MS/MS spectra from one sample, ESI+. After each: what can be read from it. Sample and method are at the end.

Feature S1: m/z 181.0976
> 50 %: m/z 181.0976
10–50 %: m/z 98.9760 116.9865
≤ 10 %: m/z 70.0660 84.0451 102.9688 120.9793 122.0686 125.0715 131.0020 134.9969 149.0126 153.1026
Ion formula C9H13N2O2+; adduct and structure open. Possibly formed in the source. Eluted at 321 s.

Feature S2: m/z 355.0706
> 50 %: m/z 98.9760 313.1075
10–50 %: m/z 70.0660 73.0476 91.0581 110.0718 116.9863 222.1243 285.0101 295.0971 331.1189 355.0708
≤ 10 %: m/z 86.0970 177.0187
Reads as siloxane background ion. This scan alone may not settle the call. Eluted at 314 s.

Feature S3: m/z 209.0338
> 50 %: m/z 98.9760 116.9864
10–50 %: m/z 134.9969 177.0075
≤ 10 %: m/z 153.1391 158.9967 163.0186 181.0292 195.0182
Reads as calcium adduct ion (CaC5H13O6+). Eluted at 320 s.

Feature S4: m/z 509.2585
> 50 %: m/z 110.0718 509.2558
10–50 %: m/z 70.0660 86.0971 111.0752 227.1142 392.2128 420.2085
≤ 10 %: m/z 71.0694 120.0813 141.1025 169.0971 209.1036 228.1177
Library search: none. No confident formula. By mass alone: 141.1025 C7H13N2O+, 110.0718 C5H8N3+, 86.0971 C5H12N+. Eluted at 311 s.

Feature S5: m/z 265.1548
> 50 %: m/z 72.0816 [C4H10N+]
10–50 %: m/z 120.0813 [C8H10N+] 166.0867 [C9H12NO2+ (C5H9NO lost)]
≤ 10 %: m/z 55.0552 [C4H7+] 70.0660 84.0815 102.0920 [C5H12NO+] 116.0711 [C5H10NO2+] 117.0744 118.0751 121.0848 122.0881 136.0762 265.1573 [C14H21N2O3+ precursor]
Likely Valylphenylalanine, CC(C)C(N)C(=O)NC(Cc1ccccc1)C(=O)O or a close isomer (C14H20N2O3, [M+H]+). Likely class: Carboxylic acids and derivatives. Eluted at 309 s.
Possible structures for C14H20N2O3 [M+H]+ (probability): 0.75 Valylphenylalanine, CC(C)C(N)C(=O)NC(Cc1ccccc1)C(=O)O; 0.25 something else

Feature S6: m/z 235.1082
> 50 %: m/z 120.0813 [C8H10N+] 207.1134 [C11H15N2O2+ (CO lost)] 235.1082 [C12H15N2O3+ precursor]
10–50 %: m/z 60.0453 [C2H6NO+] 87.0561 [C3H7N2O+] 110.0719 162.0916 [C10H12NO+ (C2H3NO2 lost)] 179.1071 [C11H15O2+ (CN2O lost)]
≤ 10 %: m/z 70.0661 [C4H8N+] 91.0551 [C7H7+] 144.0533 144.0812 [C10H10N+ (C2H5NO3 lost)] 160.0763 [C10H10NO+ (C2H5NO2 lost)] 189.1029 [C11H13N2O+ (CH2O2 lost)]
Tentatively CYCLO(-PHE-SER), O=C1NC(Cc2ccccc2)C(=O)NC1CO or a related isomer (C12H14N2O3, [M+H]+). Likely class: Carboxylic acids and derivatives. Eluted at 313 s.
Possible structures (probability): 0.61 CYCLO(-PHE-SER), O=C1NC(Cc2ccccc2)C(=O)NC1CO as [M+H]+; 0.06 Ser-phe, NC(CO)C(=O)NC(Cc1ccccc1)C(=O)O as [M+H-H2O]+; 0.33 something else

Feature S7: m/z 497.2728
> 50 %: m/z 230.1140 [C9H16N3O4+]
10–50 %: m/z 70.0660 [C4H8N+] 127.0871 [C6H11N2O+] 155.0818 [C7H11N2O2+] 213.0876 [C9H13N2O4+]
≤ 10 %: m/z 86.0971 [C5H12N+] 133.0611 [C4H9N2O3+] 240.1712 268.1663 497.2734 [C22H37N6O7+ precursor]
Tentatively CCC(C)C(NC(=O)C1CCCN1C(=O)CN)C(=O)N1CCCC1C(=O)NC(CC(N)=O)C(=O)O or a related isomer (C22H36N6O7, [M+H]+). Likely class: Polypeptides. Eluted at 307 s.
Possible structures for C22H36N6O7 [M+H]+ (probability): 0.20 CCC(C)C(NC(=O)C1CCCN1C(=O)CN)C(=O)N1CCCC1C(=O)NC(CC(N)=O)C(=O)O; 0.06 CC(C)CC(NC(=O)C1CCCN1C(=O)CN)C(=O)N1CCCC1C(=O)NC(CC(N)=O)C(=O)O (in silico); 0.74 something else

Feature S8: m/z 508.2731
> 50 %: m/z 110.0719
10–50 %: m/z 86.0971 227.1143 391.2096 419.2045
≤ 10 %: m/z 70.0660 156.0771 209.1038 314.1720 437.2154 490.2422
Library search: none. No confident formula. By mass alone: 110.0719 C5H8N3+, 86.0971 C5H12N+. Eluted at 315 s.

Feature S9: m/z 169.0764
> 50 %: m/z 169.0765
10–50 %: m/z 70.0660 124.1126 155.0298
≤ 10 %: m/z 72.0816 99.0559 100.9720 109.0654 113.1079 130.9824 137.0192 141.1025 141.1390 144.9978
Best ion formula, uncertain: C11H9N2+. This spectrum alone may not be enough to confirm it. Eluted at 313 s.

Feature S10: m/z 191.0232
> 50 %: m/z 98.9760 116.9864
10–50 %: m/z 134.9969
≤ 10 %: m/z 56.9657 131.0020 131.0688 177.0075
Reads as calcium adduct ion (CaC5H11O5+). Eluted at 316 s.

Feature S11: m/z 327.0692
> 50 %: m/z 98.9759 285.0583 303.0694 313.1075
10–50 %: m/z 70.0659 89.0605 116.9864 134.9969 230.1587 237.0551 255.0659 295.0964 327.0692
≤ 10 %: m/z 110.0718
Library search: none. No confident formula. Precursor loses C2H2O to 285.0583. By mass alone: 110.0718 C5H8N3+, 89.0605 C4H9O2+. Eluted at 307 s.

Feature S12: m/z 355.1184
> 50 %: m/z 98.9760 [H3O4S+] 313.1076
10–50 %: m/z 70.0660 [C4H8N+] 72.0816 [C4H10N+] 73.0476 86.0973 [C5H12N+] 91.0580 [C4H11S+] 110.0718 [C5H8N3+] 116.9865 159.0079 222.1241 [C11H16N3O2+] 285.0100 331.1183
≤ 10 %: m/z 268.9782
Best ion formula, uncertain: C13H19N6O4S+. Another ion of the same compound would help confirm this. Eluted at 314 s.

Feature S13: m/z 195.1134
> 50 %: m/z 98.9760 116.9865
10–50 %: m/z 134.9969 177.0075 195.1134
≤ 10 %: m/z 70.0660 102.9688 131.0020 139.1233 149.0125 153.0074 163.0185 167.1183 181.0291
Best ion formula, uncertain: C10H15N2O2+. Some main peaks are unassigned, so the spectrum may be mixed. Eluted at 318 s.

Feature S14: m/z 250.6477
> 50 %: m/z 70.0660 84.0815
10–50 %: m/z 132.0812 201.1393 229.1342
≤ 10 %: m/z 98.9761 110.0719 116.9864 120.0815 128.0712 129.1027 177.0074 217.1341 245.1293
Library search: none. No confident formula. Eluted at 311 s.

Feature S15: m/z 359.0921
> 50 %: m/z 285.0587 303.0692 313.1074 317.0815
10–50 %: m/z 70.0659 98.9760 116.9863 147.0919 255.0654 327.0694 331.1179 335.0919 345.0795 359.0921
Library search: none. No confident formula. Precursor loses C2H2O to 317.0815. By mass alone: 147.0919 C9H11N2+. Eluted at 317 s.

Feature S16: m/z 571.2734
> 50 %: m/z 72.0816 [C4H10N+] 187.1082 [C8H15N2O3+]
10–50 %: m/z 70.0660 [C4H8N+] 185.0567 268.0936 [C11H14N3O5+] 286.1042 [C11H16N3O6+] 367.1619
≤ 10 %: m/z 94.0478 240.0983 [C10H14N3O4+] 385.1718 390.0343 410.8691 422.0667 464.2438
Best ion formula, uncertain: C24H39N6O10+. Eluted at 319 s.

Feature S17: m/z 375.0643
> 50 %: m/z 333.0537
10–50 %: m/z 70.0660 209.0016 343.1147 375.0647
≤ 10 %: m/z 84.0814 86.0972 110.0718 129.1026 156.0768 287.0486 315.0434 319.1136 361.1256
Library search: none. No confident formula. Precursor loses C2H2O to 333.0537. By mass alone: 110.0718 C5H8N3+, 86.0972 C5H12N+, 84.0814 C5H10N+. Eluted at 307 s.

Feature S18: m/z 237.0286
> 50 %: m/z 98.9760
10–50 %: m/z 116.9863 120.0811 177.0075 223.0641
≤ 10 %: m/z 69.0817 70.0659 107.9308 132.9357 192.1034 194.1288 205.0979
Reads as calcium adduct ion (CaC7H12NO4Na+). This scan alone may not settle the call. Eluted at 310 s.

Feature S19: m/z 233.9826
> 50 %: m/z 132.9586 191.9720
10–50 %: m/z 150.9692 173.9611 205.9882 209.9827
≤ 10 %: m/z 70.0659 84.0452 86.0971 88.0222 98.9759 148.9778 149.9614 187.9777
Reads as inorganic or metal-containing ion. Eluted at 312 s.

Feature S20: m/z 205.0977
> 50 %: m/z 120.0813 [C8H10N+ (C3H3NO2 lost)]
10–50 %: m/z 131.0495 [C9H7O+ (C2H6N2O lost)] 132.0811 [C9H10N+ (C2H3NO2 lost)] 177.1027 [C10H13N2O+ (CO lost)] 205.0976 [C11H13N2O2+ precursor]
≤ 10 %: m/z 91.0549 [C7H7+] 98.9760 112.9915 114.0428 116.9864 131.0020 148.0760 [C9H10NO+ (C2H3NO lost)] 160.0760 [C10H10NO+ (CH3NO lost)] 163.0183
Tentatively O=C1CNC(=O)C(Cc2ccccc2)N1 or a related isomer (C11H12N2O2, [M+H]+). Likely class: Carboxylic acids and derivatives. Eluted at 312 s.
Possible structures for C11H12N2O2 [M+H]+ (probability): 0.57 O=C1CNC(=O)C(Cc2ccccc2)N1; 0.43 something else

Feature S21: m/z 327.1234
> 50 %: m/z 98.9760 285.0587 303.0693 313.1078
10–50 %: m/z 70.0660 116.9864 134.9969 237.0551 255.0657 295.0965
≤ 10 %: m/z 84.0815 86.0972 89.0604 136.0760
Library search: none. No confident formula. Precursor loses CH4O to 295.0965. By mass alone: 136.0760 C8H10NO+, 89.0604 C4H9O2+, 86.0972 C5H12N+, 84.0815 C5H10N+. Eluted at 314 s.

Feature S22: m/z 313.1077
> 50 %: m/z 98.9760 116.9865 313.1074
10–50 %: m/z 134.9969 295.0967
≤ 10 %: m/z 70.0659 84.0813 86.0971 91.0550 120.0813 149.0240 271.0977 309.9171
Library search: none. No confident formula. Precursor loses H2O to 295.0967. By mass alone: 70.0659 C4H8N+. Eluted at 316 s.

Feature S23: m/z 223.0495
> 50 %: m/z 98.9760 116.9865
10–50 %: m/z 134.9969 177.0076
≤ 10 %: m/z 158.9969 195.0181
Reads as calcium adduct ion (CaC6H15O6+). Eluted at 318 s.

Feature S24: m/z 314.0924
> 50 %: m/z 152.0571 [C5H6N5O+]
10–50 %: m/z 61.0115 [C2H5S+] 70.0660 [C4H8N+] 75.0271 [C3H7S+] 97.0291 [C5H5O2+] 145.0322 [C6H9O2S+] 163.0427 [C6H11O3S+]
≤ 10 %: m/z 69.0343 86.0970 98.9760 [H3O4S+] 103.0216 [C4H7OS+] 136.0623 217.1185
[M+H]+ of C11H15N5O4S; best candidate, uncertain: CSCC1OC(n2cnc3c(=O)[nH]c(N)nc32)C(O)C1O. Likely class: 5'-deoxyribonucleosides. Eluted at 313 s.
Possible structures for C11H15N5O4S [M+H]+ (probability): 0.50 CSCC1OC(n2cnc3c(=O)[nH]c(N)nc32)C(O)C1O; 0.04 CSCC1OC(n2c(=O)[nH]c3c(N)ncnc32)C(O)C1O; 0.46 something else

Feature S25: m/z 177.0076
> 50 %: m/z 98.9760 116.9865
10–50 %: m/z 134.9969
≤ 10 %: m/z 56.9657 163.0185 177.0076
Reads as calcium adduct ion (CaC4H9O5+). Eluted at 317 s.

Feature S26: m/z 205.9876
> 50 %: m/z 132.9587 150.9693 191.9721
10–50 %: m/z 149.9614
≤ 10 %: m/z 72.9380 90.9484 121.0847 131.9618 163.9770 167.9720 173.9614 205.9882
Reads as inorganic or metal-containing ion. Eluted at 307 s.

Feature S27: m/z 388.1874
> 50 %: m/z 70.0660 [C4H8N+] 128.0710 [C6H10NO2+] 148.0760 [C9H10NO+] 217.1340 [C13H17N2O+] 245.1290 [C14H17N2O2+] 273.1239 [C15H17N2O3+]
10–50 %: m/z 84.0815 [C5H10N+] 136.0761 [C8H10NO+] 291.1342 [C15H19N2O4+ (C5H7NO lost)] 388.1870 [C20H26N3O5+ precursor]
≤ 10 %: m/z 86.0971 [C5H12N+] 95.0612 110.0719 [C5H8N3+] 129.1027 [C6H13N2O+]
Best ion formula, uncertain: C20H26N3O5+. Eluted at 315 s.

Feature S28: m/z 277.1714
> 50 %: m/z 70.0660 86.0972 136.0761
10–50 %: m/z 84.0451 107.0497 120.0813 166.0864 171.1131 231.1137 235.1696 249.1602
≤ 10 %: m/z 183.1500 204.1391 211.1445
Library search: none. No confident formula. By mass alone: 171.1131 C8H15N2O2+, 120.0813 C8H10N+, 86.0972 C5H12N+, 84.0451 C4H6NO+. Eluted at 321 s.

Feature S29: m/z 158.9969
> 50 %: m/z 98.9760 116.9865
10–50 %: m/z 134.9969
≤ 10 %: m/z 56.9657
Reads as inorganic or metal-containing ion. Eluted at 315 s.

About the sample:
Organism: Bacillus simplex
MS platform: Q Exactive
Study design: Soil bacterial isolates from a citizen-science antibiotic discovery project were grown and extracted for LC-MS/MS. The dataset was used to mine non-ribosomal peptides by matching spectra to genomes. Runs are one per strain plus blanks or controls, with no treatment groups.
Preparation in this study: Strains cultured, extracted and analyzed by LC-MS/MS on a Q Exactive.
Strain: TAGEM15-70-B13
Dataset: Tiny Earth JGI strains Batch 1
Keywords: Tiny Earth, JGI, Antibiotic Discovery
MassIVE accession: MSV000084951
